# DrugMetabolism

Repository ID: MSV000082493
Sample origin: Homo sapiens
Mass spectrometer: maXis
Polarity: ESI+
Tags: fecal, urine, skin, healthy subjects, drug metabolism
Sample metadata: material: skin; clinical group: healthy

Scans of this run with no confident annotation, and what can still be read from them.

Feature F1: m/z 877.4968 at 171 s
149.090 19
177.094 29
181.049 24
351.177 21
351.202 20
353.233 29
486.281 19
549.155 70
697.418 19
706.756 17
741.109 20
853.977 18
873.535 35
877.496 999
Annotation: Small ions: 149.090 C5H13N2O3+.

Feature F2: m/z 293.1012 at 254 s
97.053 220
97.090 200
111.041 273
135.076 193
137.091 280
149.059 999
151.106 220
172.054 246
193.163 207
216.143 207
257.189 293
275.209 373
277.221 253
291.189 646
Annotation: Small ions: 151.106 C5H15N2O3+.

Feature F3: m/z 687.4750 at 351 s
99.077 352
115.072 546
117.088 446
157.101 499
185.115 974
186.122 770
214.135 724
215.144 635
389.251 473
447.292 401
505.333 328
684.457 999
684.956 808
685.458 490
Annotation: Small ions: 157.101 C12H13+.
